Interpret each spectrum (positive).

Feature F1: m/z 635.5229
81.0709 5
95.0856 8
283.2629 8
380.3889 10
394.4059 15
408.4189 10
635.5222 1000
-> Tentative composition C39H71O6+. Another ion of the same compound would help confirm this. Retention time: 9.3 min.

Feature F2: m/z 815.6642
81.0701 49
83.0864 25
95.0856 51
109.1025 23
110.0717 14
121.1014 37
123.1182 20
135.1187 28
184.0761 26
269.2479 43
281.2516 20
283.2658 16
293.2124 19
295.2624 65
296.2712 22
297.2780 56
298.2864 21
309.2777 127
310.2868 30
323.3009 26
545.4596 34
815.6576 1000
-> By mass alone: 95.0856 C7H11+, 83.0864 C6H11+, 81.0701 C6H9+. Formula: undetermined. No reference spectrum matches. Retention time: 9.4 min.

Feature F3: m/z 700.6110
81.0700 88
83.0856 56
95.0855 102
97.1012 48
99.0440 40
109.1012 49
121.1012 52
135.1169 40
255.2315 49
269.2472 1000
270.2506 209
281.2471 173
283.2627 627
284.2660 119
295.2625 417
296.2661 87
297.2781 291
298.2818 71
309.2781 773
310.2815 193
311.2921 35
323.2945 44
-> By mass alone: 95.0855 C7H11+, 83.0856 C6H11+, 81.0700 C6H9+. Formula candidates: C41H82NO7+ 0.24. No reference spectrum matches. Retention time: 9.4 min.

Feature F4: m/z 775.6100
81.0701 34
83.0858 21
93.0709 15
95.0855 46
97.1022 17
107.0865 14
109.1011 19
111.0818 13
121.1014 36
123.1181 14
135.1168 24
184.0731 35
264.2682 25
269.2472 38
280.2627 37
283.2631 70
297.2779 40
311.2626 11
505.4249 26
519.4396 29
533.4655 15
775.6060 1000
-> By mass alone: 109.1011 C8H13+, 107.0865 C8H11+, 95.0855 C7H11+, 83.0858 C6H11+, 81.0701 C6H9+. Formula: undetermined. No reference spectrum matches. Retention time: 9.4 min.

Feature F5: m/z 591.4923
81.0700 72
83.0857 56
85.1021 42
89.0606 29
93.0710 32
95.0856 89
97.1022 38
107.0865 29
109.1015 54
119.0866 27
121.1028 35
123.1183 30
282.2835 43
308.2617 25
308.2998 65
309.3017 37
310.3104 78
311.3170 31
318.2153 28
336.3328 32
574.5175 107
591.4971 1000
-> Tentative composition C35H68NaO5+. This scan alone may not settle the call. Retention time: 9.5 min.

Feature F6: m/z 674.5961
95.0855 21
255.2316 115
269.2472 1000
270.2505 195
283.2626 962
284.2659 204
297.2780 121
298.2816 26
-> Formula candidates: C39H80NO7+ 0.28. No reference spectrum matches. Retention time: 9.4 min.

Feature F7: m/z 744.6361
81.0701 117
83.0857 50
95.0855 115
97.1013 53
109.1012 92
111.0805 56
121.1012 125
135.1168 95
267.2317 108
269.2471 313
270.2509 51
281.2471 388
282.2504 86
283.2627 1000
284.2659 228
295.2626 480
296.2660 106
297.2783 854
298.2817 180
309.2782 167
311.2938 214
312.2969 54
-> Formula candidates: C43H86NO8+ 0.66. Top candidate: [M+H]+ of C43H85NO8. Assuming C43H86NO8+: peaks explained: 311.2938 C20H39O2+, 309.2782 C20H37O2+, 297.2783 C19H37O2+, 295.2626 C19H35O2+, 283.2627 C18H35O2+, 281.2471 C18H33O2+, 269.2471 C17H33O2+, 267.2317 C17H31O2+, 111.0805 C7H11O+, 109.1012 C8H13+, 97.1013 C7H13+, 95.0855 C7H11+, 83.0857 C6H11+, 81.0701 C6H9+. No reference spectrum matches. Retention time: 9.4 min.

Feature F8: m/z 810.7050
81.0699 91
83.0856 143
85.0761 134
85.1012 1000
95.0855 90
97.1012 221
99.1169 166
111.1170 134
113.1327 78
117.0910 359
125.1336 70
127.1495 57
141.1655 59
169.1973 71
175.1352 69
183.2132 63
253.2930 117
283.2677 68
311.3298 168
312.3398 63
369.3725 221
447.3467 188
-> Ion C45H96NO10+, likely [M+NH4]+ of C45H92O10; structure open. Estimated probability 0.85. Retention time: 9.5 min.
Chance of each structure for C45H92O10 [M+NH4]+: CCCCCCCCCCCCCCCCCCOCC(C)OCC(C)OCC(C)OCC(C)OCC(C)OCC(C)OCC(C)OCC(C)OCC(C)O (in silico), p=15% | CCCCCCCCCCCCCCCCCCOC(C)COC(C)COC(C)COC(C)COC(C)COC(C)COC(C)COC(C)COC(C)CO, p=8% | none of these, p=77%
Peaks: 369.3725 C24H49O2+ | 311.3298 C21H43O+ | 117.0910 C6H13O2+ | 113.1327 C8H17+ | 111.1170 C8H15+ | 99.1169 C7H15+ | 97.1012 C7H13+ | 95.0855 C7H11+ | 85.1012 C6H13+ | 83.0856 C6H11+ | 81.0699 C6H9+

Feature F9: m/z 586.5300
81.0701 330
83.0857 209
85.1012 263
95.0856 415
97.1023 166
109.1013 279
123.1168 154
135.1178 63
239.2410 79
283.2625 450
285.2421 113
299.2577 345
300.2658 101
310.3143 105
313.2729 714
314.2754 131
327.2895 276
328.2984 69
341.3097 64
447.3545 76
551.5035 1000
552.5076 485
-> By mass alone: 109.1013 C8H13+, 95.0856 C7H11+, 85.1012 C6H13+, 83.0857 C6H11+, 81.0701 C6H9+. Formula: undetermined. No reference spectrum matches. Retention time: 9.4 min.

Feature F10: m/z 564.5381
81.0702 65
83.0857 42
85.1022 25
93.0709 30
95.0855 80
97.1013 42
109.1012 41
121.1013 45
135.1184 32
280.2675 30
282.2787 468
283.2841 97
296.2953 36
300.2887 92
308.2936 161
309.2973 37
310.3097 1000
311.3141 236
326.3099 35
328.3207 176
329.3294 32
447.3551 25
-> By mass alone: 95.0855 C7H11+, 81.0702 C6H9+. Formula candidates: C36H70NO3+ 0.19. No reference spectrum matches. Retention time: 9.4 min.

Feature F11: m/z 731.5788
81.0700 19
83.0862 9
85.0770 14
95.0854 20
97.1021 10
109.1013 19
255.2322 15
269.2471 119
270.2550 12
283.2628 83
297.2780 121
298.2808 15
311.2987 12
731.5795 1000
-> By mass alone: 109.1013 C8H13+, 97.1021 C7H13+, 95.0854 C7H11+, 83.0862 C6H11+, 81.0700 C6H9+. Formula candidates: C40H79N2O9+ 0.47; C45H79O7+ 0.37; C52H75O2+ 0.11. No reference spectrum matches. Retention time: 9.5 min.

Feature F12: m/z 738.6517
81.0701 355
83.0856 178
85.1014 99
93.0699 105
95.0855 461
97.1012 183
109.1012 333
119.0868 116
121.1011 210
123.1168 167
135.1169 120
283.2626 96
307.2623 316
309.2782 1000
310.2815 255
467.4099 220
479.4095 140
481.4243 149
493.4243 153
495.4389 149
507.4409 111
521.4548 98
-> By mass alone: 109.1012 C8H13+, 97.1012 C7H13+, 95.0855 C7H11+, 93.0699 C7H9+, 85.1014 C6H13+, 83.0856 C6H11+, 81.0701 C6H9+. Formula candidates: C45H89NO4P+ 0.15. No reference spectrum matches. Retention time: 9.4 min.

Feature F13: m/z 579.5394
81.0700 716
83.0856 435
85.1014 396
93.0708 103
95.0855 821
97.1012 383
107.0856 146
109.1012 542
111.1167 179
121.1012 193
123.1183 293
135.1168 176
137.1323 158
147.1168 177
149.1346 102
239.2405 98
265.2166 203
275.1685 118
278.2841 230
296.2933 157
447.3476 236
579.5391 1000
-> By mass alone: 147.1168 C11H15+, 137.1323 C10H17+, 111.1167 C8H15+, 109.1012 C8H13+, 107.0856 C8H11+, 97.1012 C7H13+, 95.0855 C7H11+, 85.1014 C6H13+, 83.0856 C6H11+, 81.0700 C6H9+. Formula: undetermined. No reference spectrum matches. Retention time: 9.6 min.

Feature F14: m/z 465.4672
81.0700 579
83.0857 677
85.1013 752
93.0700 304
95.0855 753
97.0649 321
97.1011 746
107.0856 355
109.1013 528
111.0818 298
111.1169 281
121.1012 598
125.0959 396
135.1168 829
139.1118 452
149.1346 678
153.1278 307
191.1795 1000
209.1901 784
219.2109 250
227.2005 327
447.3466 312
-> Formula candidates: C31H61O2+ 0.51. Assuming C31H61O2+: fragments: 227.2005 C14H27O2+, 219.2109 C16H27+, 209.1901 C14H25O+, 191.1795 C14H23+, 153.1278 C10H17O+, 139.1118 C9H15O+, 125.0959 C8H13O+, 111.1169 C8H15+, 109.1013 C8H13+, 107.0856 C8H11+, 97.1011 C7H13+, 97.0649 C6H9O+, 95.0855 C7H11+, 93.0700 C7H9+, 85.1013 C6H13+, 83.0857 C6H11+, 81.0700 C6H9+. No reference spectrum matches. Retention time: 9.5 min.

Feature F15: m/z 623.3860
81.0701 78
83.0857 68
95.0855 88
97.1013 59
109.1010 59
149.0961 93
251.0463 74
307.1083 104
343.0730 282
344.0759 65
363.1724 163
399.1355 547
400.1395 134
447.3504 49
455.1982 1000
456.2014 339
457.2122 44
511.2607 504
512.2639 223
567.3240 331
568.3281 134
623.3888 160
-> Mass differences fit C4H8 to 567.3240. By mass alone: 109.1010 C8H13+, 97.1013 C7H13+, 95.0855 C7H11+, 83.0857 C6H11+, 81.0701 C6H9+. Formula: undetermined. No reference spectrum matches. Retention time: 9.5 min.

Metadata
Organisms in the study include: Homo sapiens, Propionibacterium acnes
Instrument: Q Exactive
Preparation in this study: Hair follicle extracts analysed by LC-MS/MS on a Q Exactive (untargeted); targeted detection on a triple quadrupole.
Project: hair follicles propimycin detection
